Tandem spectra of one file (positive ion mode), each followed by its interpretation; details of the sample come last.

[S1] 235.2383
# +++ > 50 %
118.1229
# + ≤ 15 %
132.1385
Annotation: Best ion formula, uncertain: C12H31N2O2+. Confidence 0.81. Retention time: 26.1 min.
Peak assignments: 132.1385: C7H18NO+ | 118.1229: C6H16NO+

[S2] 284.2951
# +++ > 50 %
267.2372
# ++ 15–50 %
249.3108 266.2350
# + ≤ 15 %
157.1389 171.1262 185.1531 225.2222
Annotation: Best ion formula, uncertain: C18H38NO+. Some main peaks are unassigned, so the spectrum may be mixed. Retention time: 26.2 min.

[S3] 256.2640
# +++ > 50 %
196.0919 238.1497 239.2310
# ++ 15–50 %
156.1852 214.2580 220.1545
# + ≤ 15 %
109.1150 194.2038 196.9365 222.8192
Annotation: Best ion formula, uncertain: C16H34NO+. This scan alone may not settle the call. Some main peaks are unassigned, so the spectrum may be mixed. Retention time: 26.2 min.

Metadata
Organism or sample type: Homo sapiens
Instrument: LTQ Orbitrap Velos
Material: cells
Treatment: SARS-CoV-2 infection (USA-WA1/2020)
Strain: HEK293T-ACE2
Data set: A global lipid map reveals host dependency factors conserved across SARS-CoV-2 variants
